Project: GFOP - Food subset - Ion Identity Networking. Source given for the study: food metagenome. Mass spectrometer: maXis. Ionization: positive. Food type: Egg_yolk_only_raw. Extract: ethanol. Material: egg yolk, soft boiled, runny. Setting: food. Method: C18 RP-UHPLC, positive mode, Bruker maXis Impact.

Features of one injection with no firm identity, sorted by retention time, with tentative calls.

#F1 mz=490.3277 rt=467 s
picco 447.2857: 100.0 [C21H45NaO6P+ (C2H5N lost)]
picco 445.2699: 27.2 [C21H43NaO6P+ (C2H7N lost)]
picco 448.2900: 24.9
picco 367.3213: 15.9
picco 429.2728: 10.6 [C21H43NaO5P+ (C2H7NO lost)]
picco 490.3236: 8.7 [C23H50NNaO6P+ (precursor)]
picco 446.2672: 6.5
picco 449.2931: 5.6
picco 176.9932: 5.3 [C3H7NaO5P+]
picco 481.2575: 4.5
picco 120.9673: 3.3
picco 488.3125: 2.9
picco 145.9988: 2.7
Annotation: A weak lead: LPE O-18:0, C23H50NO6P, [M+Na]+. (p = 0.55)

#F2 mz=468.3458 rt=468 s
picco 294.3168: 100.0 [C20H40N+ (C3H11O6P lost)]
picco 312.3289: 18.6
picco 295.3177: 16.8
picco 466.3308: 13.5
picco 155.0095: 12.0
picco 392.2921: 6.9 [C20H43NO4P+ (C3H8O2 lost)]
picco 313.3307: 5.3
picco 448.3140: 4.8
picco 425.3066: 3.9
picco 98.9850: 3.8
picco 466.5212: 3.3
picco 296.3246: 2.1
picco 173.0217: 2.1
picco 327.3229: 2.0
Annotation: Likely the lipid LPE O-18:0 (C23H50NO6P, [M+H]+). A better scan would help confirm this. (p = 0.86)

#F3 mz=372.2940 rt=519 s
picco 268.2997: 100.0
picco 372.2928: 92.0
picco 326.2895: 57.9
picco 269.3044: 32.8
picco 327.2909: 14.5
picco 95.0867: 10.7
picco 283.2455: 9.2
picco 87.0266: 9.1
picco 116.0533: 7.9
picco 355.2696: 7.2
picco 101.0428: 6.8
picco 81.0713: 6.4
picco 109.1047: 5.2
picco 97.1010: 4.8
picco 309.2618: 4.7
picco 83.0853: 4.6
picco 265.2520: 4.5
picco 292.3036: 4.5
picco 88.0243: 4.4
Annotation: Ion C21H42NO2S+, likely [M+H]+ of C21H41NO2S; structure open.

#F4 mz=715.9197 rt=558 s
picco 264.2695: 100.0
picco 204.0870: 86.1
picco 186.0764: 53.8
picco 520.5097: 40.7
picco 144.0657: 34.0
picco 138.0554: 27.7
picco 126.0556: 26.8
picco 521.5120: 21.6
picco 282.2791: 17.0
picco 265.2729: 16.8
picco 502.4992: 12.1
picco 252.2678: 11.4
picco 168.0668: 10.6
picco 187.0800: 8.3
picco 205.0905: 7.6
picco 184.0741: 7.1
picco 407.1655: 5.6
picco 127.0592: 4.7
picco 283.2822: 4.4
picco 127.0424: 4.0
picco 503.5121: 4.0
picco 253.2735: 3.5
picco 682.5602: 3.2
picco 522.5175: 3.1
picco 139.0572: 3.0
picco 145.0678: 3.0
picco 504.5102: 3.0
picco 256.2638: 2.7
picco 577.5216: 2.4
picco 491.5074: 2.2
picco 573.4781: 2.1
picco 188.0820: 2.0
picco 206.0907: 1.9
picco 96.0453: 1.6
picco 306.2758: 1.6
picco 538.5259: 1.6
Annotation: Low-mass fragments fit 144.0657 C6H10NO3+, 138.0554 C7H8NO2+, 126.0556 C6H8NO2+.

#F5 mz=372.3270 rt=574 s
picco 372.3269: 100.0 [C25H42NO+ (precursor)]
picco 148.0760: 57.0 [C9H10NO+]
picco 130.0651: 40.6 [C9H8N+]
picco 103.0546: 9.1 [C8H7+]
picco 149.0783: 5.1
picco 131.0695: 4.9
picco 115.0546: 2.0
picco 105.0384: 1.9
picco 117.0692: 1.6
picco 120.0793: 1.5
picco 104.0602: 1.3
picco 158.0948: 1.2
picco 121.0670: 1.1
picco 131.0511: 1.0
picco 344.3320: 0.9
picco 119.0740: 0.9
Annotation: Ion C25H42NO+, likely [M+H]+ of C25H41NO; structure open. (p = 0.82).
Candidates for C25H41NO [M+H]+, with the chance of each: N-hexadecyl-3-phenylprop-2-enamide, CCCCCCCCCCCCCCCCNC(=O)C=Cc1ccccc1: 0.21 | CCCCCCCCCCCCCCCC[N+]([O-])=CC=Cc1ccccc1 (in silico): 0.15 | other: 0.64

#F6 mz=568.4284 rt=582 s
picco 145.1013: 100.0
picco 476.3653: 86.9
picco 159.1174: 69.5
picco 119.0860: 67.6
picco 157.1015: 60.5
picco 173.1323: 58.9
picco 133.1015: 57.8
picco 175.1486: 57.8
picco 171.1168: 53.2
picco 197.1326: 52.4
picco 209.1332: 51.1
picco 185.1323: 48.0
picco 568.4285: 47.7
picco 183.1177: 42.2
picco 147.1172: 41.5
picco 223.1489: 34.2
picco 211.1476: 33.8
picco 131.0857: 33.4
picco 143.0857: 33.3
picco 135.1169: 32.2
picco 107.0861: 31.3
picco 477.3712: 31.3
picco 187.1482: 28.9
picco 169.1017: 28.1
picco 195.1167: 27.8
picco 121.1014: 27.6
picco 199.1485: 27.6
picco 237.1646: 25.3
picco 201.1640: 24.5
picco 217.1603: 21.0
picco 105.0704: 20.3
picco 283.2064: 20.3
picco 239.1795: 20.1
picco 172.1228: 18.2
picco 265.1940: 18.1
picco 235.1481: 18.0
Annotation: Low-mass fragments fit 173.1323 C13H17+, 171.1168 C13H15+, 169.1017 C13H13+, 159.1174 C12H15+, 157.1015 C12H13+, 147.1172 C11H15+, 145.1013 C11H13+, 143.0857 C11H11+, 135.1169 C10H15+, 133.1015 C10H13+, 131.0857 C10H11+, 121.1014 C9H13+, 119.0860 C9H11+, 107.0861 C8H11+, 105.0704 C8H9+. Ranked ion formulas (unconfirmed): C36H59NO2P+ (score 0.15, explains 100%).

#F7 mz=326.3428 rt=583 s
picco 326.3411: 100.0 [C21H44NO+ (precursor)]
picco 88.0762: 17.3 [C4H10NO+]
picco 324.3212: 5.2
picco 284.2918: 3.6
Annotation: Ion formula probably C21H44NO+. A better scan would help confirm this. (p = 0.87).
Candidates for C21H43NO [M+H]+, with the chance of each: N-propan-2-yloctadecanamide, CCCCCCCCCCCCCCCCCC(=O)NC(C)C: 0.13 | 16-methyl-N-propan-2-ylheptadecanamide, CC(C)CCCCCCCCCCCCCCC(=O)NC(C)C: 0.07 | other: 0.80

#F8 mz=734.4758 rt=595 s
picco 593.4551: 100.0
picco 191.1791: 71.4 [C14H23+]
picco 594.4598: 45.4
picco 93.0707: 18.8 [C7H9+]
picco 135.1167: 15.9 [C10H15+]
picco 361.2745: 15.3 [C23H37O3+]
picco 330.2802: 15.2 [C22H36NO+]
picco 307.2286: 14.6
picco 595.4665: 13.6
picco 149.1332: 13.0 [C11H17+]
picco 121.1020: 12.9 [C9H13+]
picco 107.0857: 12.1 [C8H11+]
picco 575.5030: 9.0 [C37H67O4+ (C4H2NO4P lost)]
picco 192.1837: 8.7
picco 591.5015: 8.7
picco 184.0736: 7.4 [C5H15NO4P+]
picco 95.0867: 6.3 [C7H11+]
picco 233.1907: 5.8 [C16H25O+]
picco 109.1025: 5.5
picco 203.1819: 4.9
picco 576.5061: 4.7
picco 592.5002: 4.3
picco 554.5175: 4.0
picco 362.2781: 3.9
picco 133.1008: 3.9
picco 79.0564: 3.8
picco 596.4725: 3.5
picco 331.2854: 3.4
picco 123.1159: 3.3
picco 163.1512: 3.2
picco 215.1790: 3.1
picco 91.0556: 2.9
picco 734.4694: 2.9 [C41H69NO8P+ (precursor)]
picco 105.0725: 2.8
picco 136.1224: 2.8
picco 572.5321: 2.5
Annotation: Composition C41H69NO8P+; not identified further. (p = 0.96)

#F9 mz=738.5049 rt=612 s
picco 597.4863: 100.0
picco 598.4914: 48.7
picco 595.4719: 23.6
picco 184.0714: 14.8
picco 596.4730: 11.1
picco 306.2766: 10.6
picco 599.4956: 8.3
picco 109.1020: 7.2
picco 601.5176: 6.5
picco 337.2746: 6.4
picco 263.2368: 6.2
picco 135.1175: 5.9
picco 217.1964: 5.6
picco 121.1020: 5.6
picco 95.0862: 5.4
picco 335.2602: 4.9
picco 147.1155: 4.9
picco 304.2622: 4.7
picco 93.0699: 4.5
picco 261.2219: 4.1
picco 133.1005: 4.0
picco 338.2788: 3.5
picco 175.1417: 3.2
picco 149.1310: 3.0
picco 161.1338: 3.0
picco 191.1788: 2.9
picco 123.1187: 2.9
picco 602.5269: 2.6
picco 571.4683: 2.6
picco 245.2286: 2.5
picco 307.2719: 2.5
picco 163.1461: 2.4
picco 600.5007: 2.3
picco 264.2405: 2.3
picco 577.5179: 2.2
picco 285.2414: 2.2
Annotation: Composition C41H73NO8P+; not identified further.

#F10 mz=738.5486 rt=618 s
picco 738.5493: 100.0 [C40H77NNaO9+ (precursor)]
picco 595.4720: 7.1
picco 597.4871: 4.1
picco 596.4747: 2.9
picco 598.4907: 1.4
picco 184.0736: 1.1
picco 309.2435: 1.0 [C19H33O3+]
picco 484.3230: 0.7
picco 576.4974: 0.6 [C34H67NNaO4+ (C6H10O5 lost)]
picco 219.2109: 0.5 [C16H27+]
Annotation: Ion formula probably C40H77NNaO9+. Another ion of the same compound would help confirm this. (p = 0.59)

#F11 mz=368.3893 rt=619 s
picco 368.3899: 100.0 [C24H50NO+ (precursor)]
picco 256.2646: 10.2 [C16H34NO+ (C8H16 lost)]
picco 144.1396: 8.9
picco 172.1705: 2.5 [C10H22NO+ (C14H28 lost)]
picco 88.0767: 2.1 [C4H10NO+]
Annotation: [M+H]+ of C24H49NO; a weak lead is N-octylhexadecanamide, CCCCCCCCCCCCCCCC(=O)NCCCCCCCC or something close to it. (p = 0.51).
Candidates for C24H49NO [M+H]+, with the chance of each: N-octylhexadecanamide, CCCCCCCCCCCCCCCC(=O)NCCCCCCCC: 0.39 | N-hexadecyloctanamide, CCCCCCCCCCCCCCCCNC(=O)CCCCCCC: 0.16 | N,N-dioctyloctanamide, CCCCCCCCN(CCCCCCCC)C(=O)CCCCCCC: 0.06 | 2-ethyl-N,N-bis(2-ethylhexyl)hexanamide, CCCCC(CC)CN(CC(CC)CCCC)C(=O)C(CC)CCCC: 0.03 | other: 0.36

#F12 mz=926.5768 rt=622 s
picco 623.5041: 100.0
picco 624.5073: 43.0
picco 625.5132: 10.3
picco 220.0381: 6.5 [C7H11NO5P+]
picco 842.5325: 6.5 [C48H77NO9P+ (CH8O4 lost)]
picco 188.0919: 6.0 [C8H14NO4+]
picco 926.5789: 4.3 [C49H85NO13P+ (precursor)]
picco 843.5353: 4.2
picco 304.0798: 4.0
picco 206.1035: 3.2
picco 890.5528: 2.7
picco 239.2362: 2.5
picco 286.0683: 2.1
picco 152.0712: 2.0
picco 268.0594: 1.9
picco 908.5687: 1.9
picco 250.0484: 1.8
picco 626.5131: 1.6
picco 891.5620: 1.4
picco 623.3504: 1.2
picco 760.4938: 1.2
picco 909.5708: 1.2
picco 313.2745: 1.1
picco 532.3054: 1.1
picco 385.2751: 1.0
picco 201.1651: 1.0
Annotation: [M+H]+ of C49H84NO13P; a weak lead is CCC=CCC=CCC=CCC=CCC=CCC=CCCC(=O)OC(COC(=O)CCCCCCCCCCCCCCC)COP(=O)(O)OCCNCC1(O)OCC(O)C(O)C1O or something close to it. (p = 0.57).
Candidates for C49H84NO13P [M+H]+, with the chance of each: CCC=CCC=CCC=CCC=CCC=CCC=CCCC(=O)OC(COC(=O)CCCCCCCCCCCCCCC)COP(=O)(O)OCCNCC1(O)OCC(O)C(O)C1O: 0.57 | other: 0.43

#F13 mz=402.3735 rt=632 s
picco 150.0919: 100.0 [C9H12NO+]
picco 402.3729: 93.4 [C27H48NO+ (precursor)]
picco 132.0809: 17.8 [C9H10N+]
picco 151.0968: 12.4
picco 133.0800: 8.3
picco 119.0858: 3.2
picco 105.0698: 2.6
picco 184.0733: 2.1
picco 133.9761: 1.8
Annotation: Ion C27H48NO+, likely [M+H]+ of C27H47NO; structure open. (p = 0.78).
Candidates for C27H47NO [M+H]+, with the chance of each: N-octadecyl-3-phenylpropanamide, CCCCCCCCCCCCCCCCCCNC(=O)CCc1ccccc1: 0.18 | CCCCCCCCCCCCCCCCCCNC(=O)c1ccc(CC)cc1 (in silico): 0.11 | other: 0.71

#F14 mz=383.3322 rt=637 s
picco 383.3324: 100.0 [C27H43O+ (precursor)]
picco 247.2426: 27.0 [C18H31+ (C9H12O lost)]
picco 175.1122: 19.4 [C12H15O+]
picco 161.0970: 17.0 [C11H13O+]
picco 135.1178: 13.8 [C10H15+]
picco 95.0863: 10.2 [C7H11+]
picco 163.1122: 9.7 [C11H15O+]
picco 149.0940: 8.2
picco 109.1026: 7.1
picco 121.1012: 6.4 [C9H13+]
picco 163.1483: 6.0 [C12H19+]
picco 107.0862: 5.9 [C8H11+]
picco 149.1305: 5.8
picco 157.1029: 4.3
picco 133.1020: 3.9 [C10H13+]
picco 123.1188: 3.5
picco 123.0825: 3.2
picco 248.2443: 3.2
picco 144.1402: 3.2
picco 81.0707: 3.0 [C6H9+]
picco 365.3186: 3.0
picco 177.1633: 3.0 [C13H21+]
picco 119.0871: 2.9
picco 215.1444: 2.9
picco 325.2953: 2.9
picco 162.1001: 2.9
picco 147.0791: 2.8
picco 93.0704: 2.8 [C7H9+]
picco 109.0646: 2.8 [C7H9O+]
picco 189.1273: 2.7 [C13H17O+ (C14H26 lost)]
picco 137.1349: 2.7
picco 97.0671: 2.6
picco 177.1260: 2.5
picco 191.1816: 2.4
picco 211.1465: 2.3
picco 151.1471: 2.3
Annotation: Tentatively CC(C)CCCC(C)C1CCC2C3=CC=C4CC(=O)CCC4(C)C3CCC21C (C27H42O, [M+H]+). Likely class: Steroids and steroid derivatives. (p = 0.65).
Candidates for C27H42O [M+H]+, with the chance of each: CC(C)CCCC(C)C1CCC2C3=CC=C4CC(=O)CCC4(C)C3CCC21C: 0.65 | 3,5-cholestadien-7-one, CC(C)CCCC(C)C1CCC2C3C(=O)C=C4C=CCCC4(C)C3CCC12C: 0.10 | other: 0.25

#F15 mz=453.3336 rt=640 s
picco 187.0372: 100.0 [C9H8NaO3+]
picco 453.3324: 18.5 [C28H46NaO3+ (precursor)]
picco 188.0411: 15.2
picco 205.0464: 8.6
Annotation: Ion formula probably C28H46NaO3+. (p = 0.58).
Candidates for C28H46O3 [M+Na]+, with the chance of each: Cc1c(O)cc2c(c1C=O)OC(C)(CCCC(C)CCCC(C)CCCC(C)C)CC2: 0.11 | Cc1cc(O)c(C=O)c2c1OC(C)(CCCC(C)CCCC(C)CCCC(C)C)CC2: 0.10 | CC(=O)c1c(O)ccc2c1OC(C)(CCCC(C)CCCC(C)CCCC(C)C)CC2: 0.06 | CC(=O)c1cc2c(cc1O)OC(C)(CCCC(C)CCCC(C)CCCC(C)C)CC2: 0.04 | other: 0.69

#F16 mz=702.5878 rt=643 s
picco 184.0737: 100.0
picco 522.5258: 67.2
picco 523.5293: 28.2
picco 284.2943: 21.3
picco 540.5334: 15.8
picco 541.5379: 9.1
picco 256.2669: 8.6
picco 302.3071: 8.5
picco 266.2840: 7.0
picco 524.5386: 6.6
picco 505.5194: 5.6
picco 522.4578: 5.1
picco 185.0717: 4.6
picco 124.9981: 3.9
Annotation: Neutral losses: C6H10O5 to 540.5334, C6H12O6 to 522.5258.
